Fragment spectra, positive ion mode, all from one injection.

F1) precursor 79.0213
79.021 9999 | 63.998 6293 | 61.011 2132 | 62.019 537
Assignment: Best structure, with high confidence: Dimethyl sulfoxide, C[S+](C)[O-] (C2H6OS, [M+H]+). Estimated probability 0.90. RT = 793 s.
Annotated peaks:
- 79.021: precursor
- 61.011: C2H5S+
Ranked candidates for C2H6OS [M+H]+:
- Dimethyl sulfoxide, C[S+](C)[O-]: 0.90
- other: 0.10

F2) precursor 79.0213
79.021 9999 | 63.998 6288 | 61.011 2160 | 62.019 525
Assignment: Best structure, with high confidence: Dimethyl sulfoxide, C[S+](C)[O-] (C2H6OS, [M+H]+). Estimated probability 0.90. RT = 772 s.
Annotated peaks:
- 79.021: precursor
- 61.011: C2H5S+
Ranked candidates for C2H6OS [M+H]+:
- Dimethyl sulfoxide, C[S+](C)[O-]: 0.90
- other: 0.10

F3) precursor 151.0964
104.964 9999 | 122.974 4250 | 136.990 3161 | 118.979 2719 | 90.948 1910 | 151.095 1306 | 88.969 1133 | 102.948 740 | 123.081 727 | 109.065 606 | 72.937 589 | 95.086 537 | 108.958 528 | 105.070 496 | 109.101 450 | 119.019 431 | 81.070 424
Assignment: Ion C6H15O4+, likely [M+H]+ of C6H14O4; structure open. Much of the strong signal is not assigned to this ion. RT = 769 s

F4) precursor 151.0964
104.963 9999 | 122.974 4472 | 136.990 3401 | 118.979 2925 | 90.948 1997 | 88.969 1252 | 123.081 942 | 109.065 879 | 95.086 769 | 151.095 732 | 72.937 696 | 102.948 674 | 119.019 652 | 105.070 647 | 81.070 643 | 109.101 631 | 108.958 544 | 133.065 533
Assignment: Ion C6H15O4+, likely [M+H]+ of C6H14O4; structure open. Much of the strong signal is not assigned to this ion. RT = 792 s

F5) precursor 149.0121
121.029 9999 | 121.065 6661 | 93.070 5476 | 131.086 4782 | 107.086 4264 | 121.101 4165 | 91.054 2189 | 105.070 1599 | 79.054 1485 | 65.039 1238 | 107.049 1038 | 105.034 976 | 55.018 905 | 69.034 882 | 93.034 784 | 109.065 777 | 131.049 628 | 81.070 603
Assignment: By mass alone: 69.034 C4H5O+, 55.018 C3H3O+. Formula: undetermined. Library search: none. RT = 784 s

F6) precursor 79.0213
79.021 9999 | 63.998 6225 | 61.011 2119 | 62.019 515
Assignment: Best structure, with high confidence: Dimethyl sulfoxide, C[S+](C)[O-] (C2H6OS, [M+H]+). Estimated probability 0.90. RT = 783 s.
Annotated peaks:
- 79.021: precursor
- 61.011: C2H5S+
Ranked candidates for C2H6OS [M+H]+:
- Dimethyl sulfoxide, C[S+](C)[O-]: 0.90
- other: 0.10

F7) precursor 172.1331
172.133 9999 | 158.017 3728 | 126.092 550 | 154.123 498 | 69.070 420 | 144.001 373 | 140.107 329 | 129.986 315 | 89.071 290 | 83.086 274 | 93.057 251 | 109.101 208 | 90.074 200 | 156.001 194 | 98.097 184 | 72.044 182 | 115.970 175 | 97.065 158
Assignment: Ion C9H18NO2+, likely [M+H]+ of C9H17NO2; structure open. RT = 789 s

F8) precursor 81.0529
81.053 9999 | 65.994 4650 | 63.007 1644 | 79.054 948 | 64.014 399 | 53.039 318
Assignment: Best ion formula, uncertain: C5H6N+. The selected precursor is its M+1 isotope peak. RT = 779 s

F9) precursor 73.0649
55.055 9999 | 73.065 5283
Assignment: Ion C4H9O+, likely [M+H]+ of C4H8O; structure open. Likely class: Organooxygen compounds. Estimated probability 0.95. RT = 782 s.
Annotated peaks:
- 73.065: precursor
- 55.055: C4H7+
Ranked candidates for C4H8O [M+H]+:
- Butanone, CCC(C)=O: 0.47
- 2-methylpropanal, CC(C)C=O: 0.11
- other: 0.42

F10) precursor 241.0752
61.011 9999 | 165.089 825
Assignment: Mass differences fit C6H12O6 to 61.011. Formula candidates: C9H13N4O2S+ (44% of fragment height). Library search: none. RT = 786 s

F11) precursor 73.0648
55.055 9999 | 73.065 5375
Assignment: Ion C4H9O+, likely [M+H]+ of C4H8O; structure open. Likely class: Organooxygen compounds. Estimated probability 0.95. RT = 793 s.
Annotated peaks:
- 73.065: precursor
- 55.055: C4H7+
Ranked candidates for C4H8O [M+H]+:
- Butanone, CCC(C)=O: 0.47
- 2-methylpropanal, CC(C)C=O: 0.11
- other: 0.42

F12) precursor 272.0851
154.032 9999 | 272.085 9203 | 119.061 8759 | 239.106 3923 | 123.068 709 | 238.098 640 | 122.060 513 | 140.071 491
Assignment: [M+H]+ of C14H13N3OS, probably Cc1c(CSc2nc3ccccc3[nH]2)[nH]ccc1=O. Likely class: Benzimidazoles. Estimated probability 0.72. RT = 768 s.
Annotated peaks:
- 272.085: precursor
- 239.106: C14H13N3O+•
- 238.098: C14H12N3O+
- 154.032: C7H8NOS+
- 122.060: C7H8NO+
- 119.061: C7H7N2+
Ranked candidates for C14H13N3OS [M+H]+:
- Cc1c(CSc2nc3ccccc3[nH]2)[nH]ccc1=O: 0.72
- other: 0.28

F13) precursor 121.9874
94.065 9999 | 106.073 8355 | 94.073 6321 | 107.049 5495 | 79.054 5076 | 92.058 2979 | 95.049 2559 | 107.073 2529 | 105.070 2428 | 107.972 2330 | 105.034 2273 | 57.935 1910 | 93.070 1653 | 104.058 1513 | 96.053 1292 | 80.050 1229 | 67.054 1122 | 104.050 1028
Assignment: Formula: undetermined. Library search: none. RT = 797 s

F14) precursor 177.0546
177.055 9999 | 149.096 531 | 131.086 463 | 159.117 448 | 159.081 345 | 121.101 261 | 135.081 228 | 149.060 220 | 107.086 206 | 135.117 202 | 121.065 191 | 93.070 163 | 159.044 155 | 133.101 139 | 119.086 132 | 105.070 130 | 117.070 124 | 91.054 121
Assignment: Best ion formula, uncertain: C10H9O3+. RT = 771 s

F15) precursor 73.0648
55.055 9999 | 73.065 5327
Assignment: Ion C4H9O+, likely [M+H]+ of C4H8O; structure open. Likely class: Organooxygen compounds. Estimated probability 0.95. RT = 769 s.
Annotated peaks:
- 73.065: precursor
- 55.055: C4H7+
Ranked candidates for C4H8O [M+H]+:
- Butanone, CCC(C)=O: 0.47
- 2-methylpropanal, CC(C)C=O: 0.11
- other: 0.42

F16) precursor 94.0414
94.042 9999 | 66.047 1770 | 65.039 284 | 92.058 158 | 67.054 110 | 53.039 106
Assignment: Mass differences fit CO to 66.047. By mass alone: 65.039 C5H5+, 53.039 C4H5+. Formula: undetermined. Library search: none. RT = 797 s

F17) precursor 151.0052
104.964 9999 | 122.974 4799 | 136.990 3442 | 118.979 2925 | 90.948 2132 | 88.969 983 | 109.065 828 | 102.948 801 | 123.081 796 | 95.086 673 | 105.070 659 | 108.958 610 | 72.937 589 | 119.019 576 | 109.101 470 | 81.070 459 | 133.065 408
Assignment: Likely inorganic or metal-containing ion. Estimated probability 0.80. RT = 781 s

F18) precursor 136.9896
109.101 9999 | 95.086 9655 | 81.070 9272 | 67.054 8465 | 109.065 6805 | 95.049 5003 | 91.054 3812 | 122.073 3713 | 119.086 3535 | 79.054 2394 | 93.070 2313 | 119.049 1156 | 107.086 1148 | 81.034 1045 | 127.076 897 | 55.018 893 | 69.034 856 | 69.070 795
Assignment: By mass alone: 55.018 C3H3O+. Formula: undetermined. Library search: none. RT = 769 s

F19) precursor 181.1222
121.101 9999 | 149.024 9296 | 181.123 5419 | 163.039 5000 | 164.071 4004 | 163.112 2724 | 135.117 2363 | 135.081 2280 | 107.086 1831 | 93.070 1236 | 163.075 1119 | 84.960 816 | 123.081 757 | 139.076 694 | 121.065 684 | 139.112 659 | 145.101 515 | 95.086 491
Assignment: Ion C11H17O2+, likely [M+H]+ of C11H16O2; structure open. Estimated probability 0.72. RT = 795 s.
Annotated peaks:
- 181.123: precursor
- 163.112: C11H15O+
- 145.101: C11H13+
- 139.112: C9H15O+
- 139.076: C8H11O2+
- 135.117: C10H15+
- 135.081: C9H11O+
- 123.081: C8H11O+
- 121.101: C9H13+
- 121.065: C8H9O+
- 107.086: C8H11+
- 95.086: C7H11+
- 93.070: C7H9+
Ranked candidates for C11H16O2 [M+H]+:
- Dihydroactinidiolide, CC1(C)CCCC2(C)OC(=O)C=C12: 0.22
- other: 0.78

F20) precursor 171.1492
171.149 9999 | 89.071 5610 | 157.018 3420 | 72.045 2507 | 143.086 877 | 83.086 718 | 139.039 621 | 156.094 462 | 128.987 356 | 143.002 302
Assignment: Tentatively 3-Cyclohexyl-1,1-dimethylurea, CN(C)C(=O)NC1CCCCC1 or a related isomer (C9H18N2O, [M+H]+). Estimated probability 0.56. RT = 799 s.
Annotated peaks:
- 171.149: precursor
- 89.071: C3H9N2O+
- 83.086: C6H11+
- 72.045: C3H6NO+
Ranked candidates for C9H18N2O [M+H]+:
- 3-Cyclohexyl-1,1-dimethylurea, CN(C)C(=O)NC1CCCCC1: 0.28
- other: 0.72

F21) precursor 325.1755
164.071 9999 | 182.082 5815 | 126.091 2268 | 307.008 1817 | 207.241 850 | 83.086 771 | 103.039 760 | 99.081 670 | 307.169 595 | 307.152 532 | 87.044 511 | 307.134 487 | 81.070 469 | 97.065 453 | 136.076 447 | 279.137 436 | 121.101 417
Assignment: Ion C16H25N2O5+, likely [M+H]+ of C16H24N2O5; structure open. Estimated probability 0.79. RT = 793 s.
Annotated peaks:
- 182.082: C9H12NO3+
- 164.071: C9H10NO2+
- 136.076: C8H10NO+
- 126.091: C7H12NO+
- 121.101: C9H13+
- 103.039: C4H7O3+
- 99.081: C6H11O+
- 97.065: C6H9O+
- 87.044: C4H7O2+
- 83.086: C6H11+
- 81.070: C6H9+

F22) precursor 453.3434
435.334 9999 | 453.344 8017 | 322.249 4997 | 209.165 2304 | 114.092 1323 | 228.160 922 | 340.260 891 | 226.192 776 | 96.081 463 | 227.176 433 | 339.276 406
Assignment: Tentatively O=C1CCCCCNC(=O)CCCCCNC(=O)CCCCCNC(=O)CCCCCN1 (C24H44N4O4, [M+H]+). Estimated probability 0.64. RT = 781 s.
Annotated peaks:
- 453.344: precursor
- 435.334: C24H43N4O3+
- 340.260: C18H34N3O3+
- 339.276: C18H35N4O2+
- 322.249: C18H32N3O2+
- 228.160: C12H22NO3+
- 227.176: C12H23N2O2+
- 226.192: C12H24N3O+
- 209.165: C12H21N2O+
- 114.092: C6H12NO+
- 96.081: C6H10N+
Ranked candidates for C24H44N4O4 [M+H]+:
- O=C1CCCCCNC(=O)CCCCCNC(=O)CCCCCNC(=O)CCCCCN1: 0.64
- other: 0.36

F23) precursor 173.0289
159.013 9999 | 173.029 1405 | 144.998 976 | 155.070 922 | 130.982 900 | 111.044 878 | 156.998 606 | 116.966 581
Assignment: Formula: undetermined. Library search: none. RT = 789 s

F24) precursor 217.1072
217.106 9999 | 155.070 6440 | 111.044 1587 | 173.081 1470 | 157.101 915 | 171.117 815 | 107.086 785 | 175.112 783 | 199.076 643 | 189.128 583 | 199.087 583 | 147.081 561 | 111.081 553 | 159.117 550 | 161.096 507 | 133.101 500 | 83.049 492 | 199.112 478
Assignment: Formula candidates: C10H17O5+ (52% of fragment height). Top candidate: [M+H]+ of C10H16O5. Assuming C10H17O5+: main product ions: 173.081 C8H13O4+, 155.070 C8H11O3+, 111.081 C7H11O+, 111.044 C6H7O2+, 107.086 C8H11+, 83.049 C5H7O+. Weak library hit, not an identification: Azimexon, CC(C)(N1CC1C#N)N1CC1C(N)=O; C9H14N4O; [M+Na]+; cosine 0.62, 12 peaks. RT = 798 s

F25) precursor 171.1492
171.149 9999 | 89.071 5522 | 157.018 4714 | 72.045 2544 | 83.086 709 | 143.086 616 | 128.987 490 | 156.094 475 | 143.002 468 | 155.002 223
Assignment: Tentatively 3-Cyclohexyl-1,1-dimethylurea, CN(C)C(=O)NC1CCCCC1 (C9H18N2O, [M+H]+). Estimated probability 0.52. RT = 777 s.
Annotated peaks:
- 171.149: precursor
- 89.071: C3H9N2O+
- 83.086: C6H11+
- 72.045: C3H6NO+
Ranked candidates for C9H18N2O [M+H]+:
- 3-Cyclohexyl-1,1-dimethylurea, CN(C)C(=O)NC1CCCCC1: 0.52
- other: 0.48

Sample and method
Mass spectrometer: Q Exactive HF
Preparation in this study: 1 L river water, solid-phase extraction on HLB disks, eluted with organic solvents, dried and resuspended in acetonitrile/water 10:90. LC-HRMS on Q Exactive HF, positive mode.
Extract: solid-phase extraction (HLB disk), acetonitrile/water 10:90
Material: river surface water
Setting: river, Luxembourg monitoring
Method: LC-HRMS Q Exactive HF, positive mode
Study: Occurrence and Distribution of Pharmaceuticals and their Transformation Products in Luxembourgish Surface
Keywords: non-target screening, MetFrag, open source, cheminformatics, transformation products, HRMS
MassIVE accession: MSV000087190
